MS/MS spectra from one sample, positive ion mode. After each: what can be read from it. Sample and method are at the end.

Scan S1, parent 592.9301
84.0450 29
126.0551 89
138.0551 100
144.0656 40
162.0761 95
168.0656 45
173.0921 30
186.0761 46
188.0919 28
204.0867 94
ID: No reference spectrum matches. No confident formula. Low-mass fragments fit 173.0921 C7H13N2O3+, 144.0656 C6H10NO3+, 138.0551 C7H8NO2+, 126.0551 C6H8NO2+, 84.0450 C4H6NO+. Possible markers: 84.0450 (glutamate or glutamine fragment). Eluted at 665 s.

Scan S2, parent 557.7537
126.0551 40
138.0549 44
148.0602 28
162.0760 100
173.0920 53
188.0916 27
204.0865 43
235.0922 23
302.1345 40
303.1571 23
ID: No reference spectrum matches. No confident formula. Low-mass fragments fit 173.0920 C7H13N2O3+, 126.0551 C6H8NO2+. Eluted at 565 s.

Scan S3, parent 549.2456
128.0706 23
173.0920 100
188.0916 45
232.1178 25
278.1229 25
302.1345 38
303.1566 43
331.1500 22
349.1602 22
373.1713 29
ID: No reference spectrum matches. Candidate ion formulas, none certain: C22H37N4O12+ 0.10. Low-mass fragments fit 173.0920 C7H13N2O3+. Eluted at 605 s.

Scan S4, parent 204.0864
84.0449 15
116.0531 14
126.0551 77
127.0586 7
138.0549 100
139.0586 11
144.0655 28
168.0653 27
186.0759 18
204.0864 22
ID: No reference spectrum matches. No confident formula. Neutral losses: H2O to 186.0759, 2 H2O to 168.0653. Low-mass fragments fit 144.0655 C6H10NO3+, 126.0551 C6H8NO2+, 84.0449 C4H6NO+. Eluted at 586 s.

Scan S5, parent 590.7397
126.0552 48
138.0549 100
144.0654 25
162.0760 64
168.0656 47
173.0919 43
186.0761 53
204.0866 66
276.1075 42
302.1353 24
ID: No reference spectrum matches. No confident formula. Low-mass fragments fit 173.0919 C7H13N2O3+, 144.0654 C6H10NO3+, 126.0552 C6H8NO2+. Eluted at 627 s.

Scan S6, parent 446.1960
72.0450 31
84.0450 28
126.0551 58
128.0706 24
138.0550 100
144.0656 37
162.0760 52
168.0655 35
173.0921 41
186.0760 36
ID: Best ion formula, uncertain: C22H28N3O7+. Estimated probability 0.54. Eluted at 605 s.
Peaks: 186.0760: C8H12NO4+ | 173.0921: C7H13N2O3+ | 168.0655: C8H10NO3+ | 162.0760: C6H12NO4+ | 144.0656: C6H10NO3+ | 138.0550: C7H8NO2+ | 128.0706: C6H10NO2+ | 126.0551: C6H8NO2+ | 84.0450: C4H6NO+ | 72.0450: C3H6NO+

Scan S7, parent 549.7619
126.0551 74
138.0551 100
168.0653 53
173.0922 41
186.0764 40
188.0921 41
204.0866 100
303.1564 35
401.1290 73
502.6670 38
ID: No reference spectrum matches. No confident formula. Low-mass fragments fit 173.0922 C7H13N2O3+, 138.0551 C7H8NO2+, 126.0551 C6H8NO2+. Eluted at 562 s.

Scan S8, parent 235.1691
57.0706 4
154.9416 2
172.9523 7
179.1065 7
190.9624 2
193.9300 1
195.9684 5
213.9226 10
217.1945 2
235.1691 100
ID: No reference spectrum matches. No confident formula. Low-mass fragments fit 57.0706 C4H9+. Eluted at 565 s.

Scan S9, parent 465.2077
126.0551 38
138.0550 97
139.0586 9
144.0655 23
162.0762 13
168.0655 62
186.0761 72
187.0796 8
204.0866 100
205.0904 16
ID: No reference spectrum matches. No confident formula. Low-mass fragments fit 144.0655 C6H10NO3+, 126.0551 C6H8NO2+. Eluted at 622 s.

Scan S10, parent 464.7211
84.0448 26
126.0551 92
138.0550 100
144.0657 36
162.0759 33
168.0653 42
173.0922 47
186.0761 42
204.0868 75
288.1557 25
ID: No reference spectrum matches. No confident formula. Low-mass fragments fit 173.0922 C7H13N2O3+, 144.0657 C6H10NO3+, 138.0550 C7H8NO2+, 126.0551 C6H8NO2+, 84.0448 C4H6NO+. Possible markers: 84.0448 (glutamate or glutamine fragment). Eluted at 536 s.

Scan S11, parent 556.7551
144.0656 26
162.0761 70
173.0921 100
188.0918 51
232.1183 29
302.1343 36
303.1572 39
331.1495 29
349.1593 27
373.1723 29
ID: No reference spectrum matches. No confident formula. Low-mass fragments fit 173.0921 C7H13N2O3+, 144.0656 C6H10NO3+. Eluted at 674 s.

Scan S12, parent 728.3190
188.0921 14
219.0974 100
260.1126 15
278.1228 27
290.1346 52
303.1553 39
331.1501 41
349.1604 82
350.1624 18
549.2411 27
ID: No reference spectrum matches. Candidate ion formulas, none certain: C38H47N3NaO10+ 0.15. Eluted at 658 s.

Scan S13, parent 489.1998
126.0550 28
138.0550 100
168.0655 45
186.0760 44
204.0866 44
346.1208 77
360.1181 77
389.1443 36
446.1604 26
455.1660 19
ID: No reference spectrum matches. No confident formula. Low-mass fragments fit 126.0550 C6H8NO2+. Eluted at 583 s.

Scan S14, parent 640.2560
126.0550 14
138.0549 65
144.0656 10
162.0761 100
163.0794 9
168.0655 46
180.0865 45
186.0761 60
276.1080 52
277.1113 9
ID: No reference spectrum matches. No confident formula. Low-mass fragments fit 144.0656 C6H10NO3+, 126.0550 C6H8NO2+. Eluted at 648 s.

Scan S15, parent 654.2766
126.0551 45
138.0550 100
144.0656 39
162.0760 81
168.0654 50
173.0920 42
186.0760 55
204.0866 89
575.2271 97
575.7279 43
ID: Best ion formula, uncertain: C26H44N3O16+. Estimated probability 0.53. Eluted at 622 s.
Peaks: 204.0866: C8H14NO5+ | 186.0760: C8H12NO4+ | 173.0920: C7H13N2O3+ | 168.0654: C8H10NO3+ | 162.0760: C6H12NO4+ | 144.0656: C6H10NO3+ | 138.0550: C7H8NO2+ | 126.0551: C6H8NO2+

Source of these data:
Organism: Clostridium difficile
Mass spectrometer: UHPLC dionex 3000- qExactive Focus
Run details: time: 6 h exponential growth; strain: 630Δerm; medium: sporulation medium; material: peptidoglycan muropeptides from vegetative cells
Study: 2020 LCMS CdifficilePGs deacetylation
